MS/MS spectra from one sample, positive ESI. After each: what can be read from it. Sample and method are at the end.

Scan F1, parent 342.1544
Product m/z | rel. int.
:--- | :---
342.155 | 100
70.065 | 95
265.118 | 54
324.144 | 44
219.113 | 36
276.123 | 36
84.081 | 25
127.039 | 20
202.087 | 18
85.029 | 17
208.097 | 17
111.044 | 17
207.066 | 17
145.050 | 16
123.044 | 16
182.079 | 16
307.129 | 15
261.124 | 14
Precursor loses H2O to 324.144. By mass alone: 145.050 C6H9O4+, 127.039 C6H7O3+, 123.044 C7H7O2+, 111.044 C6H7O2+, 85.029 C4H5O2+, 84.081 C5H10N+, 70.065 C4H8N+. RT = 21 s

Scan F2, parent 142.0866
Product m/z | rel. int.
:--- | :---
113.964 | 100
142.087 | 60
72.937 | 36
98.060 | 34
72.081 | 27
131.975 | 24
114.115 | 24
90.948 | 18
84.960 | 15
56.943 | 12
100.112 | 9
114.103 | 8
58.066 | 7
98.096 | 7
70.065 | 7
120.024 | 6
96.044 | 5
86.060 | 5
Tentative composition C7H12NO2+. Much of the strong signal is not assigned to this ion. RT = 22 s

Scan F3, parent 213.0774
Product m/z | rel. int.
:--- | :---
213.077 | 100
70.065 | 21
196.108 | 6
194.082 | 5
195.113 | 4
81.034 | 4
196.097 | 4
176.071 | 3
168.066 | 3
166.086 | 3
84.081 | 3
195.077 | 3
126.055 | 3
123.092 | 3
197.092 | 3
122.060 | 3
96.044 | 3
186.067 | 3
Precursor loses HCN to 186.067. By mass alone: 123.092 C7H11N2+, 122.060 C7H8NO+, 96.044 C5H6NO+, 84.081 C5H10N+, 81.034 C5H5O+, 70.065 C4H8N+. Candidate ion formulas, none certain: C11H9N4O+, score 0.20. RT = 22 s

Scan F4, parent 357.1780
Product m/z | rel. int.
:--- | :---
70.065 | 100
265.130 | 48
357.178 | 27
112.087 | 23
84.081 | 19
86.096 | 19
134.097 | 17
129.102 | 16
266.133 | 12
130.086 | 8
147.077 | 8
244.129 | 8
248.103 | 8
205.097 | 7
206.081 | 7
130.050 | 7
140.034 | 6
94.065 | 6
By mass alone: 147.077 C5H11N2O3+, 140.034 C6H6NO3+, 134.097 C9H12N+, 130.086 C6H12NO2+, 130.050 C5H8NO3+, 129.102 C6H13N2O+, 112.087 C5H10N3+, 94.065 C6H8N+, 86.096 C5H12N+, 84.081 C5H10N+, 70.065 C4H8N+. RT = 35 s

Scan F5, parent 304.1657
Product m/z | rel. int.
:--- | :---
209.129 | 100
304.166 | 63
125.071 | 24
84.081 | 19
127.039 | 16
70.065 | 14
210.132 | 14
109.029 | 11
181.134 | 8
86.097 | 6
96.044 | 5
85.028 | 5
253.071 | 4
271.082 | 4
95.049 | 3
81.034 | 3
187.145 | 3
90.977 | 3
Tentative composition C16H22N3O3+. Confidence 0.51. RT = 35 s.
Fragment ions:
  m/z 70.065 C4H8N+
  m/z 84.081 C5H10N+
  m/z 85.028 C4H5O2+
  m/z 86.097 C5H12N+
  m/z 96.044 C5H6NO+
  m/z 109.029 C6H5O2+
  m/z 125.071 C6H9N2O+
  m/z 127.039 C6H7O3+
  m/z 181.134 C10H17N2O+
  m/z 209.129 C11H17N2O2+
  m/z 304.166 precursor

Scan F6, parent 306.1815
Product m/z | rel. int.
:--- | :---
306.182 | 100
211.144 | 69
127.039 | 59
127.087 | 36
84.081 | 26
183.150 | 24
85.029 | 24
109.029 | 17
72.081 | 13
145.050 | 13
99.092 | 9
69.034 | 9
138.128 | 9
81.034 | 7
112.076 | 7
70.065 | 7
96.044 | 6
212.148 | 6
Candidate ion formulas, none certain: C16H24N3O3+, score 0.69. Assuming C16H24N3O3+: assigned ions: 211.144 C11H19N2O2+, 183.150 C10H19N2O+, 138.128 C9H16N+, 127.087 C6H11N2O+, 127.039 C6H7O3+, 112.076 C6H10NO+, 109.029 C6H5O2+, 99.092 C5H11N2+, 96.044 C5H6NO+, 85.029 C4H5O2+, 84.081 C5H10N+, 81.034 C5H5O+, 72.081 C4H10N+, 70.065 C4H8N+, 69.034 C4H5O+. RT = 41 s

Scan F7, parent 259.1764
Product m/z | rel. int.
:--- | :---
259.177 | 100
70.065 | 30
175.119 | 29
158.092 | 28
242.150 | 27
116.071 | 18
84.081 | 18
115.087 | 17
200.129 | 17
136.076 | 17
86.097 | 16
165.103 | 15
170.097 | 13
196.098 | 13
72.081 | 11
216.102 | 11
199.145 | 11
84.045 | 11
Ion C11H23N4O3+, likely [M+H]+ of C11H22N4O3; structure open. Class: Carboxylic acids and derivatives. Confidence 0.89. RT = 48 s.
Candidates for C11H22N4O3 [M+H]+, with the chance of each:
  Arg-C5:0, CCCCC(=O)NC(CCCNC(=N)N)C(=O)O (in silico): 0.14
  CC(C)CC(=O)NC(CCCNC(=N)N)C(=O)O (in silico): 0.04
  something else: 0.82
Fragment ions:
  m/z 70.065 C4H8N+
  m/z 72.081 C4H10N+
  m/z 84.045 C4H6NO+
  m/z 84.081 C5H10N+
  m/z 86.097 C5H12N+
  m/z 115.087 C5H11N2O+
  m/z 116.071 C5H10NO2+
  m/z 136.076 C8H10NO+
  m/z 158.092 C6H12N3O2+
  m/z 165.103 C9H13N2O+
  m/z 175.119 C6H15N4O2+
  m/z 199.145 C10H19N2O2+
  m/z 200.129 C10H18NO3+
  m/z 242.150 C11H20N3O3+
  m/z 259.177 precursor

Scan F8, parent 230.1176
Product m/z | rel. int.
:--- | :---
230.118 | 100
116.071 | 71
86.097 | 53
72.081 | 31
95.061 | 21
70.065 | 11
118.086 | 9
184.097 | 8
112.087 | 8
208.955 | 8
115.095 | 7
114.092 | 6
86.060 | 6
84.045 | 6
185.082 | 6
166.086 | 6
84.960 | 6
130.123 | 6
Tentative composition C14H16NO2+. RT = 61 s

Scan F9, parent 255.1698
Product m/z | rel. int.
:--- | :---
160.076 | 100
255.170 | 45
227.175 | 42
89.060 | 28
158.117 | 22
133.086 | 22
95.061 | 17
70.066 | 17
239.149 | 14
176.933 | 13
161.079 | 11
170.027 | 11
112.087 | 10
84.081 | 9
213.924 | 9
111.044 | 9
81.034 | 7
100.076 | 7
Tentative composition C13H23N2O3+. Confidence 0.86. RT = 63 s.
Fragment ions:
  m/z 70.066 C4H8N+
  m/z 81.034 C5H5O+
  m/z 84.081 C5H10N+
  m/z 95.061 C5H7N2+
  m/z 100.076 C5H10NO+
  m/z 111.044 C6H7O2+
  m/z 158.117 C8H16NO2+
  m/z 160.076 C10H10NO+
  m/z 227.175 C12H23N2O2+
  m/z 255.170 precursor

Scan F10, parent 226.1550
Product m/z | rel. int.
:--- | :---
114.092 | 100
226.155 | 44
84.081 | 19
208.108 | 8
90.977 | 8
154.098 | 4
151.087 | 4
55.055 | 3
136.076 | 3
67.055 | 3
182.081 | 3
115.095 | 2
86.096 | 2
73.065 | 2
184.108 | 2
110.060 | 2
Ion C11H20N3O2+, likely [M+H]+ of C11H19N3O2; structure open. Confidence 0.83. RT = 63 s.
Fragment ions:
  m/z 84.081 C5H10N+
  m/z 114.092 C6H12NO+
  m/z 226.155 precursor

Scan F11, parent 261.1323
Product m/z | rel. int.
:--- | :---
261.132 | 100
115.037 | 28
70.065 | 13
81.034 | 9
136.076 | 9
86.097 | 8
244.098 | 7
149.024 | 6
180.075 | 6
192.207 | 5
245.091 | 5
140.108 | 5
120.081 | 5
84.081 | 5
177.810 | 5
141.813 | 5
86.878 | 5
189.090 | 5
By mass alone: 140.108 C8H14NO+, 136.076 C8H10NO+, 120.081 C8H10N+, 86.097 C5H12N+, 84.081 C5H10N+, 81.034 C5H5O+, 70.065 C4H8N+. RT = 71 s

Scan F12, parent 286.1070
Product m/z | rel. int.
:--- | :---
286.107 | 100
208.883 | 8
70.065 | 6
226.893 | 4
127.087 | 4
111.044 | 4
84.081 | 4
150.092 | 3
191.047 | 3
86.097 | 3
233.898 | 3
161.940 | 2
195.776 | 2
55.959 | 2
Composition C16H16NO4+; not identified further. This scan alone may not settle the call. RT = 76 s

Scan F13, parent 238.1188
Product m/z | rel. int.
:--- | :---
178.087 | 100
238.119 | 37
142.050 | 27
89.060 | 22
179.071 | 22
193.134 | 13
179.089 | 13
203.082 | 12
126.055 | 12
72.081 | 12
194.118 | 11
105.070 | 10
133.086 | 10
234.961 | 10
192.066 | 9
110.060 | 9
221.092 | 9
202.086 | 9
Tentative composition C11H16N3O3+. Confidence 0.59. RT = 80 s.
Fragment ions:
  m/z 72.081 C4H10N+
  m/z 105.070 C8H9+
  m/z 110.060 C6H8NO+
  m/z 126.055 C6H8NO2+
  m/z 142.050 C6H8NO3+
  m/z 178.087 C10H12NO2+
  m/z 179.071 C10H11O3+
  m/z 192.066 C10H10NO3+
  m/z 203.082 C11H11N2O2+
  m/z 221.092 C11H13N2O3+
  m/z 238.119 precursor

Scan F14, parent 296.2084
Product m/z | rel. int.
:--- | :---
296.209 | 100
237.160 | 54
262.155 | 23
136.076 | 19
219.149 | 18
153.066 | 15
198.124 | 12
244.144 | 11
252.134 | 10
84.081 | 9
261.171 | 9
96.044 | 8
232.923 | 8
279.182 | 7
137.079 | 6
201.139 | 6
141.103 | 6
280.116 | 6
Precursor loses NH3 to 279.182, H2O + NH3 to 261.171. Candidate ion formulas, none certain: C14H26N5O2+, score 0.55. Top candidate: [M+H]+ of C14H25N5O2. Assuming C14H26N5O2+: fragments: 279.182 C14H23N4O2+, 261.171 C14H21N4O+, 237.160 C13H21N2O2+, 219.149 C13H19N2O+, 201.139 C13H17N2+, 198.124 C9H16N3O2+, 153.066 C7H9N2O2+, 141.103 C7H13N2O+, 136.076 C8H10NO+, 96.044 C5H6NO+, 84.081 C5H10N+. RT = 85 s

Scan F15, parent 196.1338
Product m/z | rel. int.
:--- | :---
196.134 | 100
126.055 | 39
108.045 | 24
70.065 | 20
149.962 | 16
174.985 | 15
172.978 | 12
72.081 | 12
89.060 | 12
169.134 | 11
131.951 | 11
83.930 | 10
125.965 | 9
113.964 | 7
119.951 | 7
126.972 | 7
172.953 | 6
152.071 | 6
Tentative composition C11H18NO2+. Confidence 0.57. RT = 94 s.
Fragment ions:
  m/z 70.065 C4H8N+
  m/z 72.081 C4H10N+
  m/z 108.045 C6H6NO+
  m/z 126.055 C6H8NO2+
  m/z 152.071 C8H10NO2+
  m/z 196.134 precursor
